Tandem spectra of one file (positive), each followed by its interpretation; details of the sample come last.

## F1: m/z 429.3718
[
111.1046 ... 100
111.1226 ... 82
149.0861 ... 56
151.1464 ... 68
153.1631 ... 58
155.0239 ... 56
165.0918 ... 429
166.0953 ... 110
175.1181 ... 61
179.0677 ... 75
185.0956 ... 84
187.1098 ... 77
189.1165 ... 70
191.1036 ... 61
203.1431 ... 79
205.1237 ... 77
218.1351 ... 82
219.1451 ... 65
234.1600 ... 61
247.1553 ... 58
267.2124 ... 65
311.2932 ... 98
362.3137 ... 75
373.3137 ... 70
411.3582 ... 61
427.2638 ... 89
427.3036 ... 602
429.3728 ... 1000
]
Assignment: The ion is C29H49O2+. A better scan would help confirm this. tR 497 s.

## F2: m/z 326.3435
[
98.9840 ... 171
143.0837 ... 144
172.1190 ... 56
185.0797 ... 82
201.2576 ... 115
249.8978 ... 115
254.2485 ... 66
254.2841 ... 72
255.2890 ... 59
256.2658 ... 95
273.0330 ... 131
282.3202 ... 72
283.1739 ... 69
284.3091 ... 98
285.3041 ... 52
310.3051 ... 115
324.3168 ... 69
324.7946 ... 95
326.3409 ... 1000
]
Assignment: Ion formula probably C21H44NO+. A better scan would help confirm this. tR 500 s.

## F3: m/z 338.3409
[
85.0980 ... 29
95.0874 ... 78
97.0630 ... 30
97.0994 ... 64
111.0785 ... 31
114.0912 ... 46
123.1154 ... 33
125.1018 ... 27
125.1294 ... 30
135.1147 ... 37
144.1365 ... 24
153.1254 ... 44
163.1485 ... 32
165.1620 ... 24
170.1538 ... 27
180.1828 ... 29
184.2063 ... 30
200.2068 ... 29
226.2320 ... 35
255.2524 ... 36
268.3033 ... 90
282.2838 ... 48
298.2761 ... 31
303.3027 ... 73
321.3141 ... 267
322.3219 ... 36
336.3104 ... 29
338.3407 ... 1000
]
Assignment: The ion is C22H44NO+. A better scan would help confirm this. tR 500 s.

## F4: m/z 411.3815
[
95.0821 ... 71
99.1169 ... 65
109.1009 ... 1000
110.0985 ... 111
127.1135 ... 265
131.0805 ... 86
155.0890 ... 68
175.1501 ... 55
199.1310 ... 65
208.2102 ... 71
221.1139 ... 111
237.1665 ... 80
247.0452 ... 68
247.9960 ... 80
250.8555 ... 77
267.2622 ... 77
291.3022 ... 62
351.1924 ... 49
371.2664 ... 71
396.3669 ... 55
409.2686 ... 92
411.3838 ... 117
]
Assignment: Ion formula probably C26H51O3+. (p = 0.84). tR 500 s.
Candidates for C26H50O3 [M+H]+, with the chance of each: 4-(oxolan-2-yl)butan-2-yl octadecanoate, CCCCCCCCCCCCCCCCCC(=O)OC(C)CCC1CCCO1, p=0.13; other, p=0.87
Peak formulas, by exact mass: 411.3838 C26H51O3+ precursor; 291.3022 C21H39+; 109.1009 C8H13+; 99.1169 C7H15+

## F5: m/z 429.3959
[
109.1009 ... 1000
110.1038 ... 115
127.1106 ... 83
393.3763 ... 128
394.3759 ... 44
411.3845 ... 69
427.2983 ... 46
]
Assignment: The ion is C26H53O4+. A better scan would help confirm this. (p = 0.90). tR 502 s.
Peak formulas, by exact mass: 411.3845 C26H51O3+; 127.1106 C8H15O+; 109.1009 C8H13+

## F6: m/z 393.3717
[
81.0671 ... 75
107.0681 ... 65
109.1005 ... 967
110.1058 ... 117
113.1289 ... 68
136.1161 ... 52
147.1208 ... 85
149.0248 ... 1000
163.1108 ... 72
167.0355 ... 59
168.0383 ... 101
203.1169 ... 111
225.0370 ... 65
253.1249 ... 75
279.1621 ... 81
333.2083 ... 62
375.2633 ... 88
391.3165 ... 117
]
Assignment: Ion formula probably C26H49O2+. A better scan would help confirm this. Some main peaks are unassigned, so the spectrum may be mixed. tR 502 s.

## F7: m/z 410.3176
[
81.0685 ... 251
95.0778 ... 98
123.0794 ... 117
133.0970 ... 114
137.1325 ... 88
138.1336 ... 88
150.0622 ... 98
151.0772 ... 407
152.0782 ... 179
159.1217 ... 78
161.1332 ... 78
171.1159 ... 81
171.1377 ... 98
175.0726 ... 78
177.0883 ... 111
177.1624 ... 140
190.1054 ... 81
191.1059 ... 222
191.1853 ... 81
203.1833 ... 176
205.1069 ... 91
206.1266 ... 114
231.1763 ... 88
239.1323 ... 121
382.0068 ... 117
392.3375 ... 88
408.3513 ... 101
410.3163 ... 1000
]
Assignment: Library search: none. No formula scored well. By mass alone: 171.1159 C13H15+, 137.1325 C10H17+. tR 508 s.

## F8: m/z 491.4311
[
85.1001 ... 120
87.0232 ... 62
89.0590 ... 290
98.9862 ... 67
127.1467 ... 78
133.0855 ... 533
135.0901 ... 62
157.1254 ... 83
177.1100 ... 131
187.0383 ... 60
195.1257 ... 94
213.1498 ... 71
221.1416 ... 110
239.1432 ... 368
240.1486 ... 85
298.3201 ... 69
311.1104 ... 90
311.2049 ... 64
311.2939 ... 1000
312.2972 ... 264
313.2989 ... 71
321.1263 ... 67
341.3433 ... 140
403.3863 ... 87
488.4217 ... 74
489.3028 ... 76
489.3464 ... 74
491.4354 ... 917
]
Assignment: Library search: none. No formula scored well. By mass alone: 89.0590 C4H9O2+, 85.1001 C6H13+. Commonly read as 89.0590 (polyethylene glycol unit), though other structures fit. tR 510 s.

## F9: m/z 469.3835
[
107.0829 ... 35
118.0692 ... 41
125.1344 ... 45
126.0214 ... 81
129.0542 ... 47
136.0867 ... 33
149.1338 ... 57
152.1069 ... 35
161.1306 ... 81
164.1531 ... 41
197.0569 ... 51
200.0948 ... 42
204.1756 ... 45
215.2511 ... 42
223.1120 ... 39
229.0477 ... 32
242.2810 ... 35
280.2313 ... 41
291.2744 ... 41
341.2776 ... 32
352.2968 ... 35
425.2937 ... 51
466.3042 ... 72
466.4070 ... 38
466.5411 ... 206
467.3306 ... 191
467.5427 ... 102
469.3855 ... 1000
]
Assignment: Ion formula probably C26H54NaO5+. Another ion of the same compound would help confirm this. tR 510 s.

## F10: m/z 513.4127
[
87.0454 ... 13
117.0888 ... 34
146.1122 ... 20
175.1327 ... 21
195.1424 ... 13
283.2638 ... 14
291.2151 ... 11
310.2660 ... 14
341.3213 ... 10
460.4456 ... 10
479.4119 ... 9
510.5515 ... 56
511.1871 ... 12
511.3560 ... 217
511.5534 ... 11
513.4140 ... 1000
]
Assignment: Ion formula probably C28H58NaO6+. Another ion of the same compound would help confirm this. tR 511 s.

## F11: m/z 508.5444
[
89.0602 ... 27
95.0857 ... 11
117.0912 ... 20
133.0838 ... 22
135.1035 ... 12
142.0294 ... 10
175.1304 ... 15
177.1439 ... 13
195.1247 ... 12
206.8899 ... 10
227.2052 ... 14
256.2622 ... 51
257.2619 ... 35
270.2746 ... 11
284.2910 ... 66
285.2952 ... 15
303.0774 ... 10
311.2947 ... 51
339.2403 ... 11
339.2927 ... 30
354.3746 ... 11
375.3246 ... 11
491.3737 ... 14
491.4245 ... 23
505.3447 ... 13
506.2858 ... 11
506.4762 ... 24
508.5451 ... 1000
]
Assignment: Ion formula probably C34H70NO+. A better scan would help confirm this. tR 511 s.

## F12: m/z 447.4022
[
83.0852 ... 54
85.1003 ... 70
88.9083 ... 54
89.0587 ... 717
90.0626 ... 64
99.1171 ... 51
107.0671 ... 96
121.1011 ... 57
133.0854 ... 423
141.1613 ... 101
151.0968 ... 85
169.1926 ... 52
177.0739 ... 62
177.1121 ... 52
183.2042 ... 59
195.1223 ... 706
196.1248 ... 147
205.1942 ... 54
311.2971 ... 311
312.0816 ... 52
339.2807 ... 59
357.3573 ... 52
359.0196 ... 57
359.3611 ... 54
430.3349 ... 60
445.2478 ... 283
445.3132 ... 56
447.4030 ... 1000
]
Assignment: Tentatively 2-[2-[2-(2-octadecoxyethoxy)ethoxy]ethoxy]ethanol, CCCCCCCCCCCCCCCCCCOCCOCCOCCOCCO or a related isomer (C26H54O5, [M+H]+). Class: Organooxygen compounds. (p = 0.65). tR 512 s.
Candidates for C26H54O5 [M+H]+, with the chance of each: 2-[2-[2-(2-octadecoxyethoxy)ethoxy]ethoxy]ethanol, CCCCCCCCCCCCCCCCCCOCCOCCOCCOCCO, p=0.65; other, p=0.35
Peak formulas, by exact mass: 447.4030 C26H55O5+ precursor; 205.1942 C15H25+; 195.1223 C8H19O5+; 151.0968 C6H15O4+; 121.1011 C9H13+; 99.1171 C7H15+; 85.1003 C6H13+; 83.0852 C6H11+

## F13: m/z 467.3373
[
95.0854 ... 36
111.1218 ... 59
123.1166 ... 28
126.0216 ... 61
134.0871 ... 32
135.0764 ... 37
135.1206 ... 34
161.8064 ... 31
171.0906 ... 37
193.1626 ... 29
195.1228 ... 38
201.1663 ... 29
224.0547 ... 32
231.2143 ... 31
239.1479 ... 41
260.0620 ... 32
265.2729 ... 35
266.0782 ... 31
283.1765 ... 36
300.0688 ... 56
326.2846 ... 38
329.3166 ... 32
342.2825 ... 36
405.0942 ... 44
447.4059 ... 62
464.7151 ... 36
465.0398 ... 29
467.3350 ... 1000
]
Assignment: Ion formula probably C27H47O6+. A better scan would help confirm this. tR 512 s.

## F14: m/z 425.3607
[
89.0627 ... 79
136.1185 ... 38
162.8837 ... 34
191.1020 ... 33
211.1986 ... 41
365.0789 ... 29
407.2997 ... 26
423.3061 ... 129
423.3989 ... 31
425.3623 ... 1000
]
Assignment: Ion formula probably C26H49O4+. A better scan would help confirm this. tR 514 s.

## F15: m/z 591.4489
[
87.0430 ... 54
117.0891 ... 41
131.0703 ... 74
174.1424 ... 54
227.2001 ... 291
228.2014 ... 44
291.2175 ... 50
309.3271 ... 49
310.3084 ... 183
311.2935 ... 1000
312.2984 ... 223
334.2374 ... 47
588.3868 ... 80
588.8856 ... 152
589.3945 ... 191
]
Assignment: Ion C32H63O9+, likely [M+H]+ of C32H62O9; structure open. A better scan would help confirm this. (p = 0.88). tR 514 s.
Candidates for C32H62O9 [M+H]+, with the chance of each: CCCCCCCCCCCCCCCCCC(=O)OCCOCCOCCOCCOCCOCCC(=O)OC, p=0.43; CCCCCCCCCCCCCCCCCC(=O)OCCOCCOCCOCCOCCOCCOC(C)=O, p=0.08; other, p=0.49
Peak formulas, by exact mass: 311.2935 C20H39O2+; 291.2175 C15H31O5+; 227.2001 C14H27O2+; 131.0703 C6H11O3+; 87.0430 C4H7O2+

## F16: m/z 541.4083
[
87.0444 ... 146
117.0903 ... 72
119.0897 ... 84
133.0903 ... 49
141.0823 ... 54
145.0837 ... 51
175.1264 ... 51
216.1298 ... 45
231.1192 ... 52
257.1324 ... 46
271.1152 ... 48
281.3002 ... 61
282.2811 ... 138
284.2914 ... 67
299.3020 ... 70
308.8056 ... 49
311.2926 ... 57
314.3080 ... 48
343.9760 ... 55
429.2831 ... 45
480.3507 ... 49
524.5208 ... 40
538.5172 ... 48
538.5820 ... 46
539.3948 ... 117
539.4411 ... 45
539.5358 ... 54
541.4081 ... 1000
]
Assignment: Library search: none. No formula scored well. By mass alone: 87.0444 C4H7O2+. tR 514 s.

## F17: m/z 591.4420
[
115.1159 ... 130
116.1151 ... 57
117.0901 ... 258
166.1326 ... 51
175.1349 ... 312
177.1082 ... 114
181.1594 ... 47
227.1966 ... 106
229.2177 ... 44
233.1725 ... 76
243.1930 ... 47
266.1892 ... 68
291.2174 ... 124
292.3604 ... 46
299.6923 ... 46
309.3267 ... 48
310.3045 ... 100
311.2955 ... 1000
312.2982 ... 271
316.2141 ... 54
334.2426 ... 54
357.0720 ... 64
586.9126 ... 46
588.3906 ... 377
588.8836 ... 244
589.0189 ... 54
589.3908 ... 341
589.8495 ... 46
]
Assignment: Ion formula probably C32H63O9+. A better scan would help confirm this. tR 516 s.

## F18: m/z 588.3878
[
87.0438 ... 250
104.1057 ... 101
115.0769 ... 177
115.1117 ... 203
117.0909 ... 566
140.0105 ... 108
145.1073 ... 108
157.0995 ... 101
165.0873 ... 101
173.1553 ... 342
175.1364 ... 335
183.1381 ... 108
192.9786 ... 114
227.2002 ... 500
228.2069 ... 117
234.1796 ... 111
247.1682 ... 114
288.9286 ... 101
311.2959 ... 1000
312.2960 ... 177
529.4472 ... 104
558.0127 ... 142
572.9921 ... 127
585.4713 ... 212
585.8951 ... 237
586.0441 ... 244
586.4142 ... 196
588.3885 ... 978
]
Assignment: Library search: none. No formula scored well. By mass alone: 145.1073 C5H13N4O+, 115.1117 C7H15O+, 87.0438 C4H7O2+. tR 516 s.

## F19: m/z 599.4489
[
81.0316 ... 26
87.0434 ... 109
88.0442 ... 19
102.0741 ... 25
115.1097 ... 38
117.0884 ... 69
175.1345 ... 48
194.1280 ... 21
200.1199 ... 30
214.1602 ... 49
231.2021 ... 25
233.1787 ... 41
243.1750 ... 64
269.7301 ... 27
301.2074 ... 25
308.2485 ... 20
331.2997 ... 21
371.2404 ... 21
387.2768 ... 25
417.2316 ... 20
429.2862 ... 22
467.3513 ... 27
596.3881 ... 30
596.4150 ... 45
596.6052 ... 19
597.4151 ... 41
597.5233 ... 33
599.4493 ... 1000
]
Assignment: Ion formula probably C34H63O8+. A better scan would help confirm this. tR 517 s.

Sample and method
Species: Homo sapiens
Instrument: maXis
Study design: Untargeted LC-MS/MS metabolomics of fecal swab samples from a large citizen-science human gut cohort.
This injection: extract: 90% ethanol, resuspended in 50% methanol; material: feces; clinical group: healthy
Title: AmericanGut3K dataset
